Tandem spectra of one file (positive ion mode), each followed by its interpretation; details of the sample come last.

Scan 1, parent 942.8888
369.354 3.0
429.374 5.0 = C29H49O2+
430.373 3.4
573.489 4.1 = C37H65O4+
575.500 2.2
577.523 5.2 = C37H69O4+
599.501 11.0
601.516 8.2 = C39H69O4+
603.526 2.4
641.576 2.9
643.598 48.8 = C43H79O3+
645.617 100.0 = C43H81O3+
647.630 11.9 = C43H83O3+
669.612 22.7
671.638 11.8 = C45H83O3+
925.857 32.9 = C61H113O5+ (NH3 lost)
939.837 2.1
ID: Tentative composition C61H116NO5+. Eluted at 11.4 min.

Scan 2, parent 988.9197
575.501 3.2 = C37H67O4+
577.524 3.6 = C37H69O4+
602.524 1.6
603.535 10.6 = C39H71O4+
687.578 1.5
687.627 1.6 = C45H83O4+
688.634 4.8
689.640 17.5 = C45H85O4+
690.648 5.4
691.649 6.9
714.643 2.5
715.642 3.4
715.665 4.2 = C47H87O4+
717.668 2.1
732.744 2.8
906.751 1.8
970.958 2.7
988.919 100.0 = precursor
ID: Tentative composition C63H122NO6+. A better scan would help confirm this. Eluted at 11.5 min.

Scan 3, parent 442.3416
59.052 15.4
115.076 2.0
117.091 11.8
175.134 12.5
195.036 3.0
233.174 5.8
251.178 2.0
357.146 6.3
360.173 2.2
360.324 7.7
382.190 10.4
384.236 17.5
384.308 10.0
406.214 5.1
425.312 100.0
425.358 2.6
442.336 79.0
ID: Unassigned. Eluted at 14.0 min.

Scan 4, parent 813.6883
184.073 21.3 = C5H15NO4P+
185.078 1.0
217.020 0.7
795.692 0.7
813.684 100.0 = precursor
ID: C47H94N2O6P+; most likely C47H93N2O6P as [M+H]+. No structure assigned. Likely class: Sphingolipids. Eluted at 14.1 min.

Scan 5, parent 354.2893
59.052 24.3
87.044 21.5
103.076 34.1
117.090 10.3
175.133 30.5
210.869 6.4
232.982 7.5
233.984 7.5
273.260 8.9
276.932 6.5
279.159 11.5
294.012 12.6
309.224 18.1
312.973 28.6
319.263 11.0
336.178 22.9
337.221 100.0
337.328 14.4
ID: Small ions: 103.076 C5H11O2+, 87.044 C4H7O2+. Eluted at 14.4 min.

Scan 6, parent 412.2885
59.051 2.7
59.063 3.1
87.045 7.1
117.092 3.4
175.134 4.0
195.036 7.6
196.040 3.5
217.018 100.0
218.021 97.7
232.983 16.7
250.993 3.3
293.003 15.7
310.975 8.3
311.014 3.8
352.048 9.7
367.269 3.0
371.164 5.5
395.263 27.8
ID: Precursor loses NH3 to 395.263. Small ions: 87.045 C4H7O2+. Ranked ion formulas (unconfirmed): C23H42NO3S+, score 0.18. Eluted at 15.7 min.

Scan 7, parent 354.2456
59.051 27.9
87.046 24.5 = C4H7O2+
103.076 44.3 = C5H11O2+
117.090 7.9 = C6H13O2+
175.132 46.0 = C9H19O3+
195.036 11.9
210.870 14.6
232.985 15.9
233.984 14.8
273.259 17.2
276.933 14.1
294.006 21.2
309.226 31.3 = C15H33O6+ (CH3NO lost)
312.974 60.8
319.262 20.7
336.180 17.7
337.222 100.0 = C16H33O7+ (NH3 lost)
337.334 7.1
ID: Tentative composition C16H36NO7+. The call may need more than this one scan. Eluted at 17.3 min.

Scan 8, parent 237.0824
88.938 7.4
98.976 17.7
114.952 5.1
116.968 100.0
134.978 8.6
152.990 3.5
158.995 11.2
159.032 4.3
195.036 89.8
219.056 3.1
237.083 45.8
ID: Reads as calcium adduct ion (CaC8H21O3S+). Eluted at 19.2 min.

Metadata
Source: Homo sapiens
This injection: material: serum; treatment: aromatase inhibitor therapy; clinical group: stopped therapy within 6 months due to arthralgia; method: positive mode; time: 3 months
Title: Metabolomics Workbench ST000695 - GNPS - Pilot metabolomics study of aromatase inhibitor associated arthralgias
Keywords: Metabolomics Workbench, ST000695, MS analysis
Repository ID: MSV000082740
